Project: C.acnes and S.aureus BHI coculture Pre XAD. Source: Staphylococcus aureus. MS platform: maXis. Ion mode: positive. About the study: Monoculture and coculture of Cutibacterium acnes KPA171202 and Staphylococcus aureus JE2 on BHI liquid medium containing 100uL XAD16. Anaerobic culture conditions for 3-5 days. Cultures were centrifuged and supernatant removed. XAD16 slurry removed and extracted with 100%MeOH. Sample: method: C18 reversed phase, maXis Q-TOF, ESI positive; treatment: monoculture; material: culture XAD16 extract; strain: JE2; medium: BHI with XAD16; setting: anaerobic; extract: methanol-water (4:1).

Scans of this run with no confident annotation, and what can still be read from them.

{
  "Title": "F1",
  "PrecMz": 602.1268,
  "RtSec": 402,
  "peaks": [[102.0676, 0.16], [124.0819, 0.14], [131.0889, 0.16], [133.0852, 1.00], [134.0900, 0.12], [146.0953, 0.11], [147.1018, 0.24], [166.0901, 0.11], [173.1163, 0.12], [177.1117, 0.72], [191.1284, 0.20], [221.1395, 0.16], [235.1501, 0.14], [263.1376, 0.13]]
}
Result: Fragments with one fitting formula: 147.1018 C7H15O3+.

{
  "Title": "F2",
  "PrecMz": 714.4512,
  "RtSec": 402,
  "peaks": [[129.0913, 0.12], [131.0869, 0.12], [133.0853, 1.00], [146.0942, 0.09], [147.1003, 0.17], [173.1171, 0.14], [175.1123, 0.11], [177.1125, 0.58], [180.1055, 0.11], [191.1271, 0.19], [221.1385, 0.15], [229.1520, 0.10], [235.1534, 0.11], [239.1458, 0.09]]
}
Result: Fragments with one fitting formula: 173.1171 C9H17O3+, 129.0913 C7H13O2+.

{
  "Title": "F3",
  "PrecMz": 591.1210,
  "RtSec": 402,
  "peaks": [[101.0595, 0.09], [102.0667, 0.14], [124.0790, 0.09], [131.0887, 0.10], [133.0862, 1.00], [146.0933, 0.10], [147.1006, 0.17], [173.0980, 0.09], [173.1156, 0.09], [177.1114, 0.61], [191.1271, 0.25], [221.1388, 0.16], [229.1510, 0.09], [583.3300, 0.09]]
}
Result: Fragments with one fitting formula: 133.0862 C6H13O3+, 101.0595 C5H9O2+. Commonly read as 133.0862 (polyethylene glycol unit), though other structures fit.

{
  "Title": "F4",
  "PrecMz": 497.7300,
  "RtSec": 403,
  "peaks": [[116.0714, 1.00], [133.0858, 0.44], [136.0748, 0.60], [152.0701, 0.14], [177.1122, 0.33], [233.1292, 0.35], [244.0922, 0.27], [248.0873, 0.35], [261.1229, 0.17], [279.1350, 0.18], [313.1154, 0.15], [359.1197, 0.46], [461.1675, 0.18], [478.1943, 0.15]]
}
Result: Fragments with one fitting formula: 133.0858 C6H13O3+. Commonly read as 133.0858 (polyethylene glycol unit), though other structures fit.

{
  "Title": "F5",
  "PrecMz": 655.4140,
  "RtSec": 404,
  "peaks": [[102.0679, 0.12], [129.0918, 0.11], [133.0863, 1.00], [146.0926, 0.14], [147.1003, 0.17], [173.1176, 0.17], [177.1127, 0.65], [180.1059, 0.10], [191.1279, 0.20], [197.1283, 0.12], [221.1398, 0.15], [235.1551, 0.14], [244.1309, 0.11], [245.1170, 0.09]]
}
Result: Fragments with one fitting formula: 173.1176 C9H17O3+, 146.0926 C5H12N3O2+, 133.0863 C6H13O3+. Commonly read as 133.0863 (polyethylene glycol unit), though other structures fit.

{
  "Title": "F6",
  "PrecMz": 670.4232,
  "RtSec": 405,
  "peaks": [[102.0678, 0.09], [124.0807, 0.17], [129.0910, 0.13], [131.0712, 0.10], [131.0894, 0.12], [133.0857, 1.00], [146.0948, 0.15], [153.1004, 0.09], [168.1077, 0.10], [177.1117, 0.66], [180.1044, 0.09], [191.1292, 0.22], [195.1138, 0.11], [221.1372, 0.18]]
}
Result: Fragments with one fitting formula: 133.0857 C6H13O3+, 129.0910 C7H13O2+. Commonly read as 133.0857 (polyethylene glycol unit), though other structures fit.

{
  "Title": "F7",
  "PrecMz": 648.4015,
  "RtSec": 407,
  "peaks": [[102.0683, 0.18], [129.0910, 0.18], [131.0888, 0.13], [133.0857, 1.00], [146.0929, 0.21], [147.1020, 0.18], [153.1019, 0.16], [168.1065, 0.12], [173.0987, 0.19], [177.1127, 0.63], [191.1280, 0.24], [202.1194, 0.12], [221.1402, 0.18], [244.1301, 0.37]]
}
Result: Fragments with one fitting formula: 153.1019 C8H13N2O+, 147.1020 C7H15O3+, 133.0857 C6H13O3+, 129.0910 C7H13O2+. Commonly read as 133.0857 (polyethylene glycol unit), though other structures fit.

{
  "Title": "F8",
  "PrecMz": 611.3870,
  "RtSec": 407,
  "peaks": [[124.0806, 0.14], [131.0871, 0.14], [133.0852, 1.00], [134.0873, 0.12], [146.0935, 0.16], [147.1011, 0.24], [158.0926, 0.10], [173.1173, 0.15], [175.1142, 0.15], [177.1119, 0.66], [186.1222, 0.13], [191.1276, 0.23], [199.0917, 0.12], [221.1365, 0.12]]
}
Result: Fragments with one fitting formula: 173.1173 C9H17O3+, 158.0926 C6H12N3O2+.

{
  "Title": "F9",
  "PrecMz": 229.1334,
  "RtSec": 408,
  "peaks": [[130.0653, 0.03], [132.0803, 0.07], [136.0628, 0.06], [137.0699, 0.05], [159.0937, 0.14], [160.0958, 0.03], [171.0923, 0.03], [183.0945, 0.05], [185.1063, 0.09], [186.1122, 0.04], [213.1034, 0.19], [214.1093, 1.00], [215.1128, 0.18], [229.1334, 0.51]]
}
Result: Ion C14H17N2O+, likely [M+H]+ of C14H16N2O; structure open. The call may need more than this one scan. Estimated probability 0.70.
Ranked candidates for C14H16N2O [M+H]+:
  50% Aureusimine B, CC(C)c1ncc(Cc2ccccc2)[nH]c1=O
  50% something else
Assigned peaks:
  132.0803 C9H10N+ (loss of C5H7NO)
  137.0699 C7H9N2O+ (loss of C7H8)
  185.1063 C12H13N2+ (loss of C2H4O)
  214.1093 C13H14N2O+•
  229.1334 C14H17N2O+ (precursor)

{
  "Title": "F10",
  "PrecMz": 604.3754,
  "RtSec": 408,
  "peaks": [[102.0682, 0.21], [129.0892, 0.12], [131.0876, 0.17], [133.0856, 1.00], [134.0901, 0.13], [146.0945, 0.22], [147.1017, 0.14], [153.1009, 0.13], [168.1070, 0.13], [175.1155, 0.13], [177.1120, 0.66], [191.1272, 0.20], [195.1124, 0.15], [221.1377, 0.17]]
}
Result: Fragments with one fitting formula: 147.1017 C7H15O3+, 133.0856 C6H13O3+. Commonly read as 133.0856 (polyethylene glycol unit), though other structures fit.

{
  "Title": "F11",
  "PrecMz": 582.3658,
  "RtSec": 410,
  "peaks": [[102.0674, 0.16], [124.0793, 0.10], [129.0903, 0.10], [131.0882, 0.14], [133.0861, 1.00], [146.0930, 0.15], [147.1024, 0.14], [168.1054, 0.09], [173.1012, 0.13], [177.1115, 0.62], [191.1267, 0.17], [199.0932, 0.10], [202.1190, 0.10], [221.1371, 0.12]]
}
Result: Fragments with one fitting formula: 133.0861 C6H13O3+. Commonly read as 133.0861 (polyethylene glycol unit), though other structures fit.

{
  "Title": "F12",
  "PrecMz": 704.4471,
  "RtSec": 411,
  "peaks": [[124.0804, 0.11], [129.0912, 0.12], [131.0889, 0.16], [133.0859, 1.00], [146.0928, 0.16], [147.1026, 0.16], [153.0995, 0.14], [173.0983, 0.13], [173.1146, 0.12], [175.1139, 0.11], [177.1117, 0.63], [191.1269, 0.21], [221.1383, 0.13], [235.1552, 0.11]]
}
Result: Fragments with one fitting formula: 133.0859 C6H13O3+, 129.0912 C7H13O2+. Commonly read as 133.0859 (polyethylene glycol unit), though other structures fit.

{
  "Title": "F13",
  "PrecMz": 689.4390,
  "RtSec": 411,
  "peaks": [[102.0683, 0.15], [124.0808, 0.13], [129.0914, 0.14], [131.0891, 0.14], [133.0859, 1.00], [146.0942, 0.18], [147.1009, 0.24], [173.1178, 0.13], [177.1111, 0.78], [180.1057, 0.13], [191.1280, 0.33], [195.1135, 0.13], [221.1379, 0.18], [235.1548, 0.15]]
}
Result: Fragments with one fitting formula: 173.1178 C9H17O3+, 133.0859 C6H13O3+, 129.0914 C7H13O2+. Commonly read as 133.0859 (polyethylene glycol unit), though other structures fit.

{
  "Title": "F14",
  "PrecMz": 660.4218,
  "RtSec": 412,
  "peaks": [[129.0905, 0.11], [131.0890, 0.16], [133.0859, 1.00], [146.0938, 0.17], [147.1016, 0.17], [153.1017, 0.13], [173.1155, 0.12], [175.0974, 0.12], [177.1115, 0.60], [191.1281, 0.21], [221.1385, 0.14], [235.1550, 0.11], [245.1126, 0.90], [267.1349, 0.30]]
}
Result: Fragments with one fitting formula: 147.1016 C7H15O3+, 133.0859 C6H13O3+. Commonly read as 133.0859 (polyethylene glycol unit), though other structures fit.

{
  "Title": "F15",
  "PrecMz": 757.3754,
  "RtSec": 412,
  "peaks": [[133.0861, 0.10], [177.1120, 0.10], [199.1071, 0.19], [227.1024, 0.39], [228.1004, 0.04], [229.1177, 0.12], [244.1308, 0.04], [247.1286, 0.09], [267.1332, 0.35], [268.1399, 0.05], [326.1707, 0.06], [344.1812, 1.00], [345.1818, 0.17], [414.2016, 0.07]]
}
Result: Best ion formula, uncertain: C37H53N6O11+. Estimated probability 0.78.
Assigned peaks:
  199.1071 C9H15N2O3+
  227.1024 C10H15N2O4+
  229.1177 C10H17N2O4+
  247.1286 C10H19N2O5+
  267.1332 C13H19N2O4+
  326.1707 C15H24N3O5+
  344.1812 C15H26N3O6+
  414.2016 C22H28N3O5+

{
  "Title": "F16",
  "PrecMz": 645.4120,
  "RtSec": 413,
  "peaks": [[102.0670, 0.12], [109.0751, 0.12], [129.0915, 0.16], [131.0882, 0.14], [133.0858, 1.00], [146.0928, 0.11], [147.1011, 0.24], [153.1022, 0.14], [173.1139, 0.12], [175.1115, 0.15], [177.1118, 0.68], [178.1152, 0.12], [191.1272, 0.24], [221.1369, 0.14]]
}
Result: Fragments with one fitting formula: 153.1022 C8H13N2O+, 133.0858 C6H13O3+, 129.0915 C7H13O2+. Commonly read as 133.0858 (polyethylene glycol unit), though other structures fit.

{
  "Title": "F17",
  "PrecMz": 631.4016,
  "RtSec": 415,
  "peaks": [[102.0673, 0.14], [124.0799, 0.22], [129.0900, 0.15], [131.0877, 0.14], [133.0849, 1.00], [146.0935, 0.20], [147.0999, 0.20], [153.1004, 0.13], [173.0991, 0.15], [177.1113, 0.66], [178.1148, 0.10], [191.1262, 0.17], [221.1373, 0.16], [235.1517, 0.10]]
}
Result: No confident match or formula.

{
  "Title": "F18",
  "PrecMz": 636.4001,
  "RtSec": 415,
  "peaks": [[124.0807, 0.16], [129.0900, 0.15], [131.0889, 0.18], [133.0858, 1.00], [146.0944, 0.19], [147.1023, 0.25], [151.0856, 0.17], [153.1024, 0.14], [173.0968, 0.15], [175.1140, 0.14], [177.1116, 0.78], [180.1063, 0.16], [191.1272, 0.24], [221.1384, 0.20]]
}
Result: Fragments with one fitting formula: 153.1024 C8H13N2O+, 133.0858 C6H13O3+. Commonly read as 133.0858 (polyethylene glycol unit), though other structures fit.

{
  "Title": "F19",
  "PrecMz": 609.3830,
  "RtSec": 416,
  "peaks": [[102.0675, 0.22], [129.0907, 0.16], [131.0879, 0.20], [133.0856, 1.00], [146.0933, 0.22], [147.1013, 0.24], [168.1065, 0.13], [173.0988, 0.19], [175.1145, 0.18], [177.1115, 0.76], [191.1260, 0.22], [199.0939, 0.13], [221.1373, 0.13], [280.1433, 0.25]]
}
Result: Fragments with one fitting formula: 147.1013 C7H15O3+, 133.0856 C6H13O3+, 129.0907 C7H13O2+. Commonly read as 133.0856 (polyethylene glycol unit), though other structures fit.

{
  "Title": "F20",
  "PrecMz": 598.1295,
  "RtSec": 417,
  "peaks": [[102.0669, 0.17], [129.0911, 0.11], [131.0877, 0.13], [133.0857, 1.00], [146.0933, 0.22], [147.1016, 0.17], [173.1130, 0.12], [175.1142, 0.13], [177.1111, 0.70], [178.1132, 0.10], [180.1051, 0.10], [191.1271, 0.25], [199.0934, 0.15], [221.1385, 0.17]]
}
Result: Fragments with one fitting formula: 147.1016 C7H15O3+, 133.0857 C6H13O3+, 129.0911 C7H13O2+. Commonly read as 133.0857 (polyethylene glycol unit), though other structures fit.

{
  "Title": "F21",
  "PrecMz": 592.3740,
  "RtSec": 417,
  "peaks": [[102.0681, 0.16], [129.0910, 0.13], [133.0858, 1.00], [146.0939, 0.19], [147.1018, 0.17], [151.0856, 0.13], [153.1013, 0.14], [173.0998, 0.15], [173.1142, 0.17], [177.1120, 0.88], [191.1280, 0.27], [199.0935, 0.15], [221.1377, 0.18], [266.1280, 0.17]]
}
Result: Fragments with one fitting formula: 147.1018 C7H15O3+, 133.0858 C6H13O3+, 129.0910 C7H13O2+. Commonly read as 133.0858 (polyethylene glycol unit), though other structures fit.

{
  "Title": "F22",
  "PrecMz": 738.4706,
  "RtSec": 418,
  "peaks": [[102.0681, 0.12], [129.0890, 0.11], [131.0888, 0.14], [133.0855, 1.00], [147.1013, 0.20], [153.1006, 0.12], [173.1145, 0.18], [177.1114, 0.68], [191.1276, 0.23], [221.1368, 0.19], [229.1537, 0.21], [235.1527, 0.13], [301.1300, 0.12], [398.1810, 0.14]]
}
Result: Fragments with one fitting formula: 147.1013 C7H15O3+.

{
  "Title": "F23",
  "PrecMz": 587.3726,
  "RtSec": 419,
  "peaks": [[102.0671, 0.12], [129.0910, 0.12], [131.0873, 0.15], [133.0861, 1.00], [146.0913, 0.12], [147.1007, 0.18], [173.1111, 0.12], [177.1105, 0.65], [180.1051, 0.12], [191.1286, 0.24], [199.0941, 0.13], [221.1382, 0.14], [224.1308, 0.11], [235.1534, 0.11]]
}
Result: Fragments with one fitting formula: 133.0861 C6H13O3+, 129.0910 C7H13O2+. Commonly read as 133.0861 (polyethylene glycol unit), though other structures fit.

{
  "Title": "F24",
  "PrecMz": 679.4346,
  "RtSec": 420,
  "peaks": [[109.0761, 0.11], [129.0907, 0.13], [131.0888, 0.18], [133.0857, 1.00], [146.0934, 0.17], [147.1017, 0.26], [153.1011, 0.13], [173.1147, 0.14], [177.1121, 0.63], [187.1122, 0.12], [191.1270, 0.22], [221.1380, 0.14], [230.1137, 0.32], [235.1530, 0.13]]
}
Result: Fragments with one fitting formula: 147.1017 C7H15O3+, 133.0857 C6H13O3+, 129.0907 C7H13O2+, 109.0761 C6H9N2+. Commonly read as 133.0857 (polyethylene glycol unit), though other structures fit.

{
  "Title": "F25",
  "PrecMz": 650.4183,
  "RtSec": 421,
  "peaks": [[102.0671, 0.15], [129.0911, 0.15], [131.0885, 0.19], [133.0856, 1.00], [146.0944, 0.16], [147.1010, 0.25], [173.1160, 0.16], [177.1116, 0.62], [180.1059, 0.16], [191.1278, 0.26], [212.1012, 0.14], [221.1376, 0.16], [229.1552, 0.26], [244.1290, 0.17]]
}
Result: Fragments with one fitting formula: 133.0856 C6H13O3+, 129.0911 C7H13O2+. Commonly read as 133.0856 (polyethylene glycol unit), though other structures fit.

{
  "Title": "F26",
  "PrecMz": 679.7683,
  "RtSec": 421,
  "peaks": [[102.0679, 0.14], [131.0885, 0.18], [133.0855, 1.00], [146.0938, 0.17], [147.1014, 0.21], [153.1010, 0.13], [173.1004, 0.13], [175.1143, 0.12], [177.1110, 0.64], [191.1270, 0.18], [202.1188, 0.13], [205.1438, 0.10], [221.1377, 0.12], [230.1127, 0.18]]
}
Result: Fragments with one fitting formula: 147.1014 C7H15O3+.

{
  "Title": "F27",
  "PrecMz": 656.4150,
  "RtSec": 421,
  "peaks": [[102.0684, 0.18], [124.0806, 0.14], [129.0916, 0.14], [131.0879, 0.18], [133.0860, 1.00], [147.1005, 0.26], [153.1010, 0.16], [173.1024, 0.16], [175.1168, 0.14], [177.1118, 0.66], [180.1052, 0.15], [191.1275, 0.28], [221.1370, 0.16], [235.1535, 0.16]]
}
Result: Fragments with one fitting formula: 133.0860 C6H13O3+, 129.0916 C7H13O2+. Commonly read as 133.0860 (polyethylene glycol unit), though other structures fit.

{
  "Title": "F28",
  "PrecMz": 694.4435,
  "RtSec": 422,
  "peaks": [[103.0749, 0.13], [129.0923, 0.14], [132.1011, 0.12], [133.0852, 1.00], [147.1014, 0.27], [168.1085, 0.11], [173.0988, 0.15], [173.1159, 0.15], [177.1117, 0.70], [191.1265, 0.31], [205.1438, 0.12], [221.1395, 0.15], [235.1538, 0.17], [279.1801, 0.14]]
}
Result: Fragments with one fitting formula: 147.1014 C7H15O3+.

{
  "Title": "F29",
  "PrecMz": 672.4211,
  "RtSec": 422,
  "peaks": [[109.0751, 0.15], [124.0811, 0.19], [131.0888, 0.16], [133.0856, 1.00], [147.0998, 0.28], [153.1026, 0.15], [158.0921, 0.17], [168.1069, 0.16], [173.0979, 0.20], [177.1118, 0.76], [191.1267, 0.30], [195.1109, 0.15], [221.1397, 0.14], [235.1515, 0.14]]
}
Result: Fragments with one fitting formula: 158.0921 C6H12N3O2+, 153.1026 C8H13N2O+, 133.0856 C6H13O3+. Commonly read as 133.0856 (polyethylene glycol unit), though other structures fit.
